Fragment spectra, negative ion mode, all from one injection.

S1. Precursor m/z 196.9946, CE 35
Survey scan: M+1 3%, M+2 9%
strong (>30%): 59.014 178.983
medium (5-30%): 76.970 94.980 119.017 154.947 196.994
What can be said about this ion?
Losses from the precursor: H2O to 178.983, C3H6 to 154.947. Ranked ion formulas (unconfirmed): C5H9O4S2- 0.87. If right, neutral C5H10O4S2, [M-H]-. Assuming C5H9O4S2-: assigned ions: 178.983 C5H7O3S2-, 154.947 C2H3O4S2-, 119.017 C4H7O2S-, 94.980 CH3O3S-, 76.970 CHO2S-, 59.014 C2H3O2-. Eluted at 824 s.

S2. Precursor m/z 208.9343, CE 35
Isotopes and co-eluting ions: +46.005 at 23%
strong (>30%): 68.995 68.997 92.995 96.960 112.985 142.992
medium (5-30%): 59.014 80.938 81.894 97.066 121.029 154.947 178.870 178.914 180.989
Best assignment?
Unassigned. Eluted at 876 s.

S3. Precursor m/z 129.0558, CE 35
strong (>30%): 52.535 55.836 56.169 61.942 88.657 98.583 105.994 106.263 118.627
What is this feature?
Composition C6H9O3-; not identified further. This scan alone may not settle the call. Some main peaks are unassigned, so the spectrum may be mixed. Eluted at 900 s.

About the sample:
Species: Homo sapiens
Acquired on: Thermo Orbitrap Fusion Lumos Tribrid
Material: pre-infusion CD19 CAR-T cells
Clinical group: leukemia
Method: HILIC negative mode
Sample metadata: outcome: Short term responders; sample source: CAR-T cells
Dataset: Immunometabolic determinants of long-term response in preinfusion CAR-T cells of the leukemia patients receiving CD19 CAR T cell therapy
